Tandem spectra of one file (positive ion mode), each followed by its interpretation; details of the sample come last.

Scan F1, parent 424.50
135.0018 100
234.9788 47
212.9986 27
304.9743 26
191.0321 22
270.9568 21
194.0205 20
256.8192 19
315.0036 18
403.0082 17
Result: Reads as siloxane background ion. A better scan would help confirm this. (p = 0.93). RT = 2.0 min

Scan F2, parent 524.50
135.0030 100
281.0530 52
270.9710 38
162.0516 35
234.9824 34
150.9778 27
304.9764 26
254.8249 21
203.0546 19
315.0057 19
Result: Reads as siloxane background ion. A better scan would help confirm this. (p = 0.93). RT = 1.9 min

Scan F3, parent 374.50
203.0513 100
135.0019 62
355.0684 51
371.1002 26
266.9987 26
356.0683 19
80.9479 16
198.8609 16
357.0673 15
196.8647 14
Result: Reads as siloxane background ion. A better scan would help confirm this. (p = 0.93). RT = 1.9 min

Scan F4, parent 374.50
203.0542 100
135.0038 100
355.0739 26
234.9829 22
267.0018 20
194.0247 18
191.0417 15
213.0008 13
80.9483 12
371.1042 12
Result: Reads as siloxane background ion. A better scan would help confirm this. (p = 0.93). RT = 2.0 min

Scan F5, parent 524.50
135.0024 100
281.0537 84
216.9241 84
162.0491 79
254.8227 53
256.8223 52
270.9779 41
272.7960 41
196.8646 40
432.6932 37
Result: Reads as siloxane background ion. A better scan would help confirm this. (p = 0.93). RT = 1.9 min

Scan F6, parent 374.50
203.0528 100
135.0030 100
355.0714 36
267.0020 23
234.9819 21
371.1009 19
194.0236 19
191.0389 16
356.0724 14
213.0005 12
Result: Reads as siloxane background ion. A better scan would help confirm this. (p = 0.93). RT = 2.0 min

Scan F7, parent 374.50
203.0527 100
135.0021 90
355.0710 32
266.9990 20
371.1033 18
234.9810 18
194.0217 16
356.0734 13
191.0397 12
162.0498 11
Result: Reads as siloxane background ion. A better scan would help confirm this. (p = 0.93). RT = 2.0 min

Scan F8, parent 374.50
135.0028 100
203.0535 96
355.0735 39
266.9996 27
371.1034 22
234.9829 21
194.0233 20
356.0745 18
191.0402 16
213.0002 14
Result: Reads as siloxane background ion. A better scan would help confirm this. (p = 0.93). RT = 2.0 min

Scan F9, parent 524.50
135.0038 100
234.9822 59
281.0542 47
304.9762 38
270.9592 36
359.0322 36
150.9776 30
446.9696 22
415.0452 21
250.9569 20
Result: Reads as siloxane background ion. A better scan would help confirm this. (p = 0.93). RT = 2.0 min

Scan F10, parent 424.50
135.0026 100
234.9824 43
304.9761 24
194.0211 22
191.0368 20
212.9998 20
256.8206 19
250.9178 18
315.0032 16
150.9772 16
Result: Reads as siloxane background ion. A better scan would help confirm this. (p = 0.93). RT = 2.0 min

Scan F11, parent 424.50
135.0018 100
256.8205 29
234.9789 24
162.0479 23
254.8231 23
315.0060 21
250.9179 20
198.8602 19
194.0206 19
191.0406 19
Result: Reads as siloxane background ion. A better scan would help confirm this. (p = 0.93). RT = 1.9 min

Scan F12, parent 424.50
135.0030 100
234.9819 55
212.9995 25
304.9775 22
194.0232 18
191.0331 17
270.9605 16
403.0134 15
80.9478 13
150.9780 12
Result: Reads as siloxane background ion. A better scan would help confirm this. (p = 0.93). RT = 2.0 min

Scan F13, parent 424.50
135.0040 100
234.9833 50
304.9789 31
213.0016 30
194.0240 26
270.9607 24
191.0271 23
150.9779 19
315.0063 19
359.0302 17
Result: Reads as siloxane background ion. A better scan would help confirm this. (p = 0.93). RT = 2.0 min

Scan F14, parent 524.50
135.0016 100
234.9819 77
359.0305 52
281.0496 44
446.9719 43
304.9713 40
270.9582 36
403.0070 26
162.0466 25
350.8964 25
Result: Reads as siloxane background ion. A better scan would help confirm this. (p = 0.93). RT = 2.0 min

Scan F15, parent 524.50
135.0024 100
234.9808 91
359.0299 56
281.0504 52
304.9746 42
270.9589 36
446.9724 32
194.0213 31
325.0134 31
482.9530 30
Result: Reads as siloxane background ion. A better scan would help confirm this. (p = 0.93). RT = 2.0 min

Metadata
Source: Homo sapiens
Mass spectrometer: TripleTOF 5600+
Sample: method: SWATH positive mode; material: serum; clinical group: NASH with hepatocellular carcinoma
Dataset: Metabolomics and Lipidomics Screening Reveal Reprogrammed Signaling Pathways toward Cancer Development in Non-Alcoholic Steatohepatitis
Tags: NASH, HCC, Cancer, Metabolomics
